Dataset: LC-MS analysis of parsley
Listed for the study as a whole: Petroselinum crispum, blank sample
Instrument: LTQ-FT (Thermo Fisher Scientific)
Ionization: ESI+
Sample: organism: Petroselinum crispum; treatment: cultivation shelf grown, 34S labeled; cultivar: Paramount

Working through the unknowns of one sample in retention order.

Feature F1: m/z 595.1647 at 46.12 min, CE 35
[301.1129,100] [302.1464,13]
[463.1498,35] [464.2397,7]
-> The ion is C27H31O15+. A better scan would help confirm this.
Fragment ions: 301.1129: C10H21O10+

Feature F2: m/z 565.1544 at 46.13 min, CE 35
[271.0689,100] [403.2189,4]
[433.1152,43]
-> Best ion formula, uncertain: C26H29O14+. A better scan would help confirm this. Some main peaks are unassigned, so the spectrum may be mixed.

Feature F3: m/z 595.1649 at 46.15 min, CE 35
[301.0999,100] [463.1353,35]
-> Best ion formula, uncertain: C27H31O15+. A better scan would help confirm this.
Fragment ions: 301.0999: C24H13+

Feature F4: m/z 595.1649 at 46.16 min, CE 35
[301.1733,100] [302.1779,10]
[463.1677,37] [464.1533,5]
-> The ion is C27H31O15+. A better scan would help confirm this. Some main peaks are unassigned, so the spectrum may be mixed.

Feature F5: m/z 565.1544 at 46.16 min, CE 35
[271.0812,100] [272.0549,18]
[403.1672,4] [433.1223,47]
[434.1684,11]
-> Best ion formula, uncertain: C26H29O14+. A better scan would help confirm this.
Fragment ions: 271.0812: C12H15O7+
Chance of each structure for C26H28O14 [M+H]+: 0.13 CC(=O)OCC1OC(OC2=CC(=O)c3c(O)c(C)c(C)c(O)c3C2=O)C(OC(C)=O)C(OC(C)=O)C1OC(C)=O; 0.87 other

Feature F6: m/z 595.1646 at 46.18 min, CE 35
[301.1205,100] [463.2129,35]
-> The ion is C27H31O15+. A better scan would help confirm this.

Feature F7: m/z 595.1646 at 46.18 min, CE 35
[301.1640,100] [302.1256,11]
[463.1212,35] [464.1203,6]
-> The ion is C27H31O15+. A better scan would help confirm this.
Fragment ions: 301.1640: C15H25O6+

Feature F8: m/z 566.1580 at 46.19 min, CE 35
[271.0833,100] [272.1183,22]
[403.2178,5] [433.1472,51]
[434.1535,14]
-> Best ion formula, uncertain: C26H29O14+. What was isolated is the M+1 isotope of that ion.

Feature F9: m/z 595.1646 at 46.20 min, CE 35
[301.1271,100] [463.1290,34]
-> Best ion formula, uncertain: C27H31O15+. A better scan would help confirm this.
Fragment ions: 301.1271: C14H21O7+

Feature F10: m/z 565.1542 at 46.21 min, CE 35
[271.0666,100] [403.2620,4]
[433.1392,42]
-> Best ion formula, uncertain: C26H29O14+. A better scan would help confirm this.
Fragment ions: 271.0666: C8H15O10+
Chance of each structure for C26H28O14 [M+H]+: 0.13 CC(=O)OCC1OC(OC2=CC(=O)c3c(O)c(C)c(C)c(O)c3C2=O)C(OC(C)=O)C(OC(C)=O)C1OC(C)=O; 0.87 other

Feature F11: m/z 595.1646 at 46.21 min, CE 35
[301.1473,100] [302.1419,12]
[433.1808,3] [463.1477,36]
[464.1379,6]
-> The ion is C27H31O15+. A better scan would help confirm this.

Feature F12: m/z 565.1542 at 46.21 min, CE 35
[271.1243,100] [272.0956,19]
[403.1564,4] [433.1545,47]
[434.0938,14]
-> Best ion formula, uncertain: C26H29O14+. A better scan would help confirm this. Some main peaks are unassigned, so the spectrum may be mixed.

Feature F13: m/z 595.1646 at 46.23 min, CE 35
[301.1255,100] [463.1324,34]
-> Best ion formula, uncertain: C27H31O15+. A better scan would help confirm this.

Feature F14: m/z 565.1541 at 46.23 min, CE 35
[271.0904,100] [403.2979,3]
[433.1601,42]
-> Best ion formula, uncertain: C26H29O14+. A better scan would help confirm this. Some main peaks are unassigned, so the spectrum may be mixed.

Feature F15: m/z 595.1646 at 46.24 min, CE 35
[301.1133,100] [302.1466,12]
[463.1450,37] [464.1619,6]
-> Best ion formula, uncertain: C27H31O15+. A better scan would help confirm this.
Fragment ions: 301.1133: C10H21O10+; 463.1450: C19H27O13+

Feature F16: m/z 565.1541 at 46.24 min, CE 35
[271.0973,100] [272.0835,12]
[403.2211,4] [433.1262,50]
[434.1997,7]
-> Best ion formula, uncertain: C26H29O14+. A better scan would help confirm this.
Fragment ions: 271.0973: C16H15O4+; 272.0835: C19H12O2+•
Chance of each structure for C26H28O14 [M+H]+: 0.13 CC(=O)OCC1OC(OC2=CC(=O)c3c(O)c(C)c(C)c(O)c3C2=O)C(OC(C)=O)C(OC(C)=O)C1OC(C)=O; 0.87 other
